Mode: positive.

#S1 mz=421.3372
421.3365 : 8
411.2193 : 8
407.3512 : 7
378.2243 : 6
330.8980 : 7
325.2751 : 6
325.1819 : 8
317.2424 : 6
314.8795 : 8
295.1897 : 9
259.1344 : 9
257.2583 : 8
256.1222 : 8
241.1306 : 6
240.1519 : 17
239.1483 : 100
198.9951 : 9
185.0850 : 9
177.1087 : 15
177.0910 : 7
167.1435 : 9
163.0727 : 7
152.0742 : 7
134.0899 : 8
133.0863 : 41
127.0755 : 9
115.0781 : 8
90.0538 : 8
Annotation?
Small ions: 90.0538 C3H8NO2+. Observed at 416 s.

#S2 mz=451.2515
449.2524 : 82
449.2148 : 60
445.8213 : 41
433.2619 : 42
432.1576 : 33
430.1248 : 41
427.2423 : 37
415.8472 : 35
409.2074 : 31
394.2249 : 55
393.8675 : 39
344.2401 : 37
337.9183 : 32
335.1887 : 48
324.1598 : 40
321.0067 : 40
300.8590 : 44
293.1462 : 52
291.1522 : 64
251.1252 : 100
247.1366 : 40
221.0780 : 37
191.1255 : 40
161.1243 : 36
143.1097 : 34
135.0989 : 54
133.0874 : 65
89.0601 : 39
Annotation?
Losses from the precursor: C3H6 to 409.2074. Small ions: 89.0601 C4H9O2+. Often a marker: 89.0601 (polyethylene glycol unit); isomers are possible. Observed at 247 s.

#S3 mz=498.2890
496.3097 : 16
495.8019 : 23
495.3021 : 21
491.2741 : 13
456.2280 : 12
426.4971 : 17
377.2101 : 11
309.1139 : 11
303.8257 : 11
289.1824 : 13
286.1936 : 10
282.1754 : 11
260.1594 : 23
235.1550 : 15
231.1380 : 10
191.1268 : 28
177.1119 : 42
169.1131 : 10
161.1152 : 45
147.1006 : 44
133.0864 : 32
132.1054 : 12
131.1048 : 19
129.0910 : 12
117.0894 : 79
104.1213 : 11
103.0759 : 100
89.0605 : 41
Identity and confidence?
Small ions: 89.0605 C4H9O2+. Often a marker: 89.0605 (polyethylene glycol unit); isomers are possible. Observed at 322 s.

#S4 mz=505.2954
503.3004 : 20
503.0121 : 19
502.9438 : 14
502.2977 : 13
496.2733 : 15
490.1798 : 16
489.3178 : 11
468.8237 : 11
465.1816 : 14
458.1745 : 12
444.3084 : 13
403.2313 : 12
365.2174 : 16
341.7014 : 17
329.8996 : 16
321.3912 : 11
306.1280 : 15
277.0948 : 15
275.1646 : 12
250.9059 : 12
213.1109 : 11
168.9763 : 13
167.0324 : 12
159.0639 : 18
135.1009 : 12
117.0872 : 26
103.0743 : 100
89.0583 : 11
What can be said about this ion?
Small ions: 135.1009 C6H15O3+, 89.0583 C4H9O2+. Observed at 260 s.

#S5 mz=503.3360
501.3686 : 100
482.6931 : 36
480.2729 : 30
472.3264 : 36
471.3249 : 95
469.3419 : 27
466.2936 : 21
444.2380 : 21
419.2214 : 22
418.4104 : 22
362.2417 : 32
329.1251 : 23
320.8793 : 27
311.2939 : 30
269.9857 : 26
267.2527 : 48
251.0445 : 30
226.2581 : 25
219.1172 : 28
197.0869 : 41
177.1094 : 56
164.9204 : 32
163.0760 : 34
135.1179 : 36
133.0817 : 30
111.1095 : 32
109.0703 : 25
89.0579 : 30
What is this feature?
Tentative composition C30H47O6+. The call may need more than this one scan. Some main peaks are unassigned, so the spectrum may be mixed. Observed at 447 s.

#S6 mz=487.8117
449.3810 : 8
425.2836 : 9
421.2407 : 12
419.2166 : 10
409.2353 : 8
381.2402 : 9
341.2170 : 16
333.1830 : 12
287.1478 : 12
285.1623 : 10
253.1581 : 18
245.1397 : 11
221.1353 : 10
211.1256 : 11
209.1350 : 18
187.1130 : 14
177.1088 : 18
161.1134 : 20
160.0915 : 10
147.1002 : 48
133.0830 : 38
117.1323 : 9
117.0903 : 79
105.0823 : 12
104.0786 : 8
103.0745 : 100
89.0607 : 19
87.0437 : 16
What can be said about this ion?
Small ions: 89.0607 C4H9O2+, 87.0437 C4H7O2+. Often a marker: 89.0607 (polyethylene glycol unit); isomers are possible. Observed at 268 s.

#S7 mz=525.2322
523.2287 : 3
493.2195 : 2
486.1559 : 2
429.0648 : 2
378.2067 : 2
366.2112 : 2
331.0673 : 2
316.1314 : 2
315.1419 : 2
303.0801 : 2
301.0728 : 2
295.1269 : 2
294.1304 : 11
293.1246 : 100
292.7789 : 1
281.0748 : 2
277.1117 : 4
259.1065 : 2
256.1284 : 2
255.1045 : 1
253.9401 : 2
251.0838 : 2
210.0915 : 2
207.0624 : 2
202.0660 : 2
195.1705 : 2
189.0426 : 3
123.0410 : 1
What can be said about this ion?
Ranked ion formulas (unconfirmed): C23H39N2NaO8P+, score 0.13. Observed at 155 s.

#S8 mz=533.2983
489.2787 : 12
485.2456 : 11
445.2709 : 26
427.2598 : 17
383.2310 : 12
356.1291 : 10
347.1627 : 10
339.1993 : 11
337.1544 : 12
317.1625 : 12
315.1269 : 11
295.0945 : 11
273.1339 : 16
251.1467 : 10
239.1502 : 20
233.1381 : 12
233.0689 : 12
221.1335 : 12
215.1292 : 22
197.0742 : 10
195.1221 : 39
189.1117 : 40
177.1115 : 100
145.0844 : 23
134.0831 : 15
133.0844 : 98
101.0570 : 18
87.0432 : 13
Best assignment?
Small ions: 87.0432 C4H7O2+. Observed at 162 s.

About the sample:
Source: Homo sapiens
MS platform: maXis
Preparation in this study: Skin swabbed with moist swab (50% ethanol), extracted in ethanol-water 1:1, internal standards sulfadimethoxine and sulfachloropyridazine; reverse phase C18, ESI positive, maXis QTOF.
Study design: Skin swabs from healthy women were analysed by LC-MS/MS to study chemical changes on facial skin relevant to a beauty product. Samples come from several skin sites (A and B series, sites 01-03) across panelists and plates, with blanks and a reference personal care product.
Method: C18 reverse phase, ESI positive, maXis
Material: facial skin swab
Clinical group: healthy
Extract: ethanol-water 1:1
Project: Shiseido skin samples
